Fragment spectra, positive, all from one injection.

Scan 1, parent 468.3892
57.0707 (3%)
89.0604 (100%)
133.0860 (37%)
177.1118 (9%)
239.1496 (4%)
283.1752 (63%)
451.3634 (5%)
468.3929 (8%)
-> C24H54NO7+; most likely C24H50O7 as [M+NH4]+. No structure assigned. Likely class: Organooxygen compounds. Eluted at 382 s.
Peaks:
283.1752 C12H27O7+
451.3634 C24H51O7+
468.3929 C24H54NO7+ precursor
Chance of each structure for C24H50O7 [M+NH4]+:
Hexaethylene glycol monododecyl ether, CCCCCCCCCCCCOCCOCCOCCOCCOCCOCCO 38%
CCCCCCCCCCC(C)OCCOCCOCCOCCOCCOCCO (in silico) 5%
none of these 57%

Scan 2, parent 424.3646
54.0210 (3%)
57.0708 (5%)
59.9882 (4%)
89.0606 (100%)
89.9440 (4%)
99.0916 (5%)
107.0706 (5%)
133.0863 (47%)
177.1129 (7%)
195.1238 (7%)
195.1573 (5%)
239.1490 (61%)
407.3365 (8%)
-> [M+NH4]+ of C22H46O6; probably Laureth-5, CCCCCCCCCCCCOCCOCCOCCOCCOCCO or a near isomer. Likely class: Organooxygen compounds. Eluted at 382 s.
Peaks:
57.0708 C4H9+
107.0706 C4H11O3+
195.1238 C8H19O5+
239.1490 C10H23O6+
407.3365 C22H47O6+
Chance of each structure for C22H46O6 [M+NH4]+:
Laureth-5, CCCCCCCCCCCCOCCOCCOCCOCCOCCO 48%
CCCCCCCCCCC(C)OCCOCCOCCOCCOCCO 17%
CCCCCCCCCC(CC)OCCOCCOCCOCCOCCO 9%
CCCCCCCC(CCCC)OCCOCCOCCOCCOCCO 4%
none of these 22%

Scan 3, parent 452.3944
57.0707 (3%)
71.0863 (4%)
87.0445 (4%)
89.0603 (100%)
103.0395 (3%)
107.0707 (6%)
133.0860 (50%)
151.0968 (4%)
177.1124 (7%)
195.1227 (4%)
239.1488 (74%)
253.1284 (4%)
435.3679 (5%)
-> [M+NH4]+ of C24H50O6; probably CCCCCCCCCCCCCCOCCOCCOCCOCCOCCO or a near isomer. Likely class: Organooxygen compounds. Eluted at 383 s.
Peaks:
71.0863 C5H11+
107.0707 C4H11O3+
239.1488 C10H23O6+
435.3679 C24H51O6+
Chance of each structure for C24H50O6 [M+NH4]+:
CCCCCCCCCCCCCCOCCOCCOCCOCCOCCO 75%
none of these 25%

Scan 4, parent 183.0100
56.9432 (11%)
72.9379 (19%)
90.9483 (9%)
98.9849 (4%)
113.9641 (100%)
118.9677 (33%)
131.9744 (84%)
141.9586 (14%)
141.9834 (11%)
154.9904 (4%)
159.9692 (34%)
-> Reads as inorganic or metal-containing ion. Eluted at 383 s.

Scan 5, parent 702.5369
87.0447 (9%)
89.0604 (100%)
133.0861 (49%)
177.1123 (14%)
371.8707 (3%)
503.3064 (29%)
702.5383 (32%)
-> C35H76NO12+; most likely C35H72O12 as [M+NH4]+. No structure assigned. Likely class: Organooxygen compounds. Eluted at 383 s.
Peaks:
87.0447 C4H7O2+
89.0604 C4H9O2+
133.0861 C6H13O3+
177.1123 C8H17O4+
503.3064 C22H47O12+
702.5383 C35H76NO12+ precursor
Chance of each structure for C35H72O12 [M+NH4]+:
CCCCCCCCCCCCCOCCOCCOCCOCCOCCOCCOCCOCCOCCOCCOCCO 46%
CC(C)CCCCCCCCCCOCCOCCOCCOCCOCCOCCOCCOCCOCCOCCOCCO 4%
none of these 50%

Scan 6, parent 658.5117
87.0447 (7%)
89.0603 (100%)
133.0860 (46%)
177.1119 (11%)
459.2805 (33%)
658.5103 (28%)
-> C33H72NO11+; most likely C33H68O11 as [M+NH4]+. No structure assigned. Likely class: Organooxygen compounds. Eluted at 384 s.
Peaks:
87.0447 C4H7O2+
89.0603 C4H9O2+
133.0860 C6H13O3+
177.1119 C8H17O4+
459.2805 C20H43O11+
658.5103 C33H72NO11+ precursor
Chance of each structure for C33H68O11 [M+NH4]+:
C13-Alcohol-10-ethoxylate, CCCCCCCCCCCCCOCCOCCOCCOCCOCCOCCOCCOCCOCCOCCO 23%
CCCCCCCCCCCC(C)OCCOCCOCCOCCOCCOCCOCCOCCOCCOCCO 20%
CC(C)CCCCCCCCCCOCCOCCOCCOCCOCCOCCOCCOCCOCCOCCO 5%
none of these 52%

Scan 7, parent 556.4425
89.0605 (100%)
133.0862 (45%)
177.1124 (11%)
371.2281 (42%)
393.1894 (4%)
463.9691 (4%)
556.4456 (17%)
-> [M+NH4]+ of C28H58O9; probably Octaethylene glycol monododecyl ether, CCCCCCCCCCCCOCCOCCOCCOCCOCCOCCOCCOCCO or a near isomer. Likely class: Organooxygen compounds. Eluted at 387 s.
Peaks:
89.0605 C4H9O2+
133.0862 C6H13O3+
177.1124 C8H17O4+
371.2281 C16H35O9+
556.4456 C28H62NO9+ precursor
Chance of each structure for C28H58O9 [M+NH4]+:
Octaethylene glycol monododecyl ether, CCCCCCCCCCCCOCCOCCOCCOCCOCCOCCOCCOCCO 75%
none of these 25%

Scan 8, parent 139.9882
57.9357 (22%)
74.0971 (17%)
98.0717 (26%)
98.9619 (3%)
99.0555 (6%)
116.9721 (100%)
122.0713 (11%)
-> Reads as inorganic or metal-containing ion. This scan alone may not settle the call. Eluted at 388 s.

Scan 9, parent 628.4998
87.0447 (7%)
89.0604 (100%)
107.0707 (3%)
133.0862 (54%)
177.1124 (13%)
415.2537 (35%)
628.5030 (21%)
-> Tentatively CCCCCCCCCCCCCCOCCOCCOCCOCCOCCOCCOCCOCCOCCO or a related isomer (C32H66O10, [M+NH4]+). Likely class: Organooxygen compounds. Eluted at 388 s.
Peaks:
87.0447 C4H7O2+
89.0604 C4H9O2+
133.0862 C6H13O3+
177.1124 C8H17O4+
415.2537 C18H39O10+
628.5030 C32H70NO10+ precursor
Chance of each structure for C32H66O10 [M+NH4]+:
CCCCCCCCCCCCCCOCCOCCOCCOCCOCCOCCOCCOCCOCCO 66%
none of these 34%

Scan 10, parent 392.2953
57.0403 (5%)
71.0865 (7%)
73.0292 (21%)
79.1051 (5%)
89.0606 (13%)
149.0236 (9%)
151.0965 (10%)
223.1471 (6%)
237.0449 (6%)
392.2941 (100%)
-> Low-mass fragments fit 89.0606 C4H9O2+, 73.0292 C3H5O2+. Eluted at 388 s.

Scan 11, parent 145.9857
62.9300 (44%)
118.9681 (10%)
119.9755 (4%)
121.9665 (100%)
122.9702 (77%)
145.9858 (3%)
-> Reads as inorganic or metal-containing ion. Eluted at 389 s.

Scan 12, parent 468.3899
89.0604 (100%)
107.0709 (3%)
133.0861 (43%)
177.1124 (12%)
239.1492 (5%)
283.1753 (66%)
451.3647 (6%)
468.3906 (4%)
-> C24H54NO7+; most likely C24H50O7 as [M+NH4]+. No structure assigned. Likely class: Organooxygen compounds. Eluted at 389 s.
Peaks:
239.1492 C10H23O6+
283.1753 C12H27O7+
451.3647 C24H51O7+
468.3906 C24H54NO7+ precursor
Chance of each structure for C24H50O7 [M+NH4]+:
Hexaethylene glycol monododecyl ether, CCCCCCCCCCCCOCCOCCOCCOCCOCCOCCO 38%
CCCCCCCCCCC(C)OCCOCCOCCOCCOCCOCCO (in silico) 5%
none of these 57%

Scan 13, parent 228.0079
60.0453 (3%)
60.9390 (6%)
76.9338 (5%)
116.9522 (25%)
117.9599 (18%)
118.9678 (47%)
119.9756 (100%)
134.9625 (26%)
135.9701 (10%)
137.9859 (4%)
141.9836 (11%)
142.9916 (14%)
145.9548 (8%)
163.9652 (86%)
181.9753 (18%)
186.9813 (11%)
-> Reads as inorganic or metal-containing ion. Eluted at 390 s.

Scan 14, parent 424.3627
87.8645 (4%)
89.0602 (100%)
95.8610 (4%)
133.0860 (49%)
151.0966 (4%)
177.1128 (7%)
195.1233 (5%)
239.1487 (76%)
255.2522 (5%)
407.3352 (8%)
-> Tentatively Laureth-5, CCCCCCCCCCCCOCCOCCOCCOCCOCCO or a related isomer (C22H46O6, [M+NH4]+). Likely class: Organooxygen compounds. Eluted at 391 s.
Peaks:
151.0966 C6H15O4+
195.1233 C8H19O5+
239.1487 C10H23O6+
Chance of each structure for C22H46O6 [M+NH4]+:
Laureth-5, CCCCCCCCCCCCOCCOCCOCCOCCOCCO 62%
CCCCCCCCCCC(C)OCCOCCOCCOCCOCCO 6%
none of these 32%

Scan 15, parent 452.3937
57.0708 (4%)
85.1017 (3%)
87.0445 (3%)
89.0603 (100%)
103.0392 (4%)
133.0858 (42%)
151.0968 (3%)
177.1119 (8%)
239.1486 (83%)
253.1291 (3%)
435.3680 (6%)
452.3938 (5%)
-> [M+NH4]+ of C24H50O6; probably CCCCCCCCCCCCCCOCCOCCOCCOCCOCCO or a near isomer. Likely class: Organooxygen compounds. Eluted at 391 s.
Peaks:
239.1486 C10H23O6+
435.3680 C24H51O6+
452.3938 C24H54NO6+ precursor
Chance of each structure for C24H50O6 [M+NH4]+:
CCCCCCCCCCCCCCOCCOCCOCCOCCOCCO 75%
none of these 25%

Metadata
Species: Solanum tuberosum
MS platform: Orbitrap
Study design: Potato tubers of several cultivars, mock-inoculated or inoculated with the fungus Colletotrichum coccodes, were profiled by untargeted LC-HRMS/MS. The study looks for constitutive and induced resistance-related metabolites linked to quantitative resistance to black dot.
Extract: methanol with 1% acetic acid
Material: tuber skin (periderm)
